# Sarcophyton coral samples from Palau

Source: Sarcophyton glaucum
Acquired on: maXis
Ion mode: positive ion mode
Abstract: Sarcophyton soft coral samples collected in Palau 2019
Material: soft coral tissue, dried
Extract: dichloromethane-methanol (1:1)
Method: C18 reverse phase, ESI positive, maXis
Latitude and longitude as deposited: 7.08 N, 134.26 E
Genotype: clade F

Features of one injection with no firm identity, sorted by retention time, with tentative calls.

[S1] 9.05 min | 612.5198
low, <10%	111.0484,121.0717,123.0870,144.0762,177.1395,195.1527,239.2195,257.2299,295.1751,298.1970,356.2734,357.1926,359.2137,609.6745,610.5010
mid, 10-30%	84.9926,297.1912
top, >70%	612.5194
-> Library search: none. No confident formula. Low-mass fragments fit 144.0762 C5H10N3O2+.

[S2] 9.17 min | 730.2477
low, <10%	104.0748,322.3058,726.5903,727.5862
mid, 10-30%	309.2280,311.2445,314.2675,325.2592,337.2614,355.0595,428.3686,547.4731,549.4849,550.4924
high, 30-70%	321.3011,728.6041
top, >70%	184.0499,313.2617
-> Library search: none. No confident formula.

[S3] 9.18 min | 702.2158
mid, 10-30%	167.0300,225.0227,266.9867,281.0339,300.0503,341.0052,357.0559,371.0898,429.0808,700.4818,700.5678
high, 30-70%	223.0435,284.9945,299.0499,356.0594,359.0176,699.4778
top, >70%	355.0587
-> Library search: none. Ranked ion formulas (unconfirmed): C32H36N3O15+ (86% of fragment height).

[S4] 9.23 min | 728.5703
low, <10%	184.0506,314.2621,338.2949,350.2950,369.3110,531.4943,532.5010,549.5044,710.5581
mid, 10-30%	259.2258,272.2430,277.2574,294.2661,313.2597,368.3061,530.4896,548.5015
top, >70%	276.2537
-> Likely the lipid HexCer 35:2;O3 (C41H77NO9, [M+H]+). This scan alone may not settle the call.
Fragment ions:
- 259.2258 = C15H31O3+
- 276.2537 = C15H34NO3+
- 368.3061 = C26H40O+•
- 710.5581 = C41H76NO8+ loss of H2O

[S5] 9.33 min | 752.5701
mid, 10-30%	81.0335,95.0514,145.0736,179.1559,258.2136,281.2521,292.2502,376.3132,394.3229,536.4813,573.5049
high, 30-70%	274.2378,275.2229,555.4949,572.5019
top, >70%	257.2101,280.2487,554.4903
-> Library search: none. No confident formula. Low-mass fragments fit 81.0335 C5H5O+.

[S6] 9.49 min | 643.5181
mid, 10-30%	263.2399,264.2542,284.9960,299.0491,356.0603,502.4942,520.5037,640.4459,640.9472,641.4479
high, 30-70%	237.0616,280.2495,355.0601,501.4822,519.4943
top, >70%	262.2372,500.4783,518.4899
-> Best ion formula, uncertain: C36H72N2O5P+. Another ion of the same compound would help confirm this.

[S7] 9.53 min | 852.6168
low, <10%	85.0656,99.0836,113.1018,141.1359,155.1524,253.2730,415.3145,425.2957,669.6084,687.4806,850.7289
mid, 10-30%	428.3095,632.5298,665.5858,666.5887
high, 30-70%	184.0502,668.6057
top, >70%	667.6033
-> Best ion formula, uncertain: C48H87NO9P+.
Fragment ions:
- 85.0656 = C5H9O+
- 632.5298 = C40H73O3P+•
- 667.6033 = C45H79O3+ loss of C3H8NO6P

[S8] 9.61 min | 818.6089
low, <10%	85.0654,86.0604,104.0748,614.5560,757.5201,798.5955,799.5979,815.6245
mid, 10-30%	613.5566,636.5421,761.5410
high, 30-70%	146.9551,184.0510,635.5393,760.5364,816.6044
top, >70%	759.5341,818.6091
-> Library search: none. No confident formula. Precursor loses C3H9N to 759.5341. Low-mass fragments fit 86.0604 C4H8NO+.
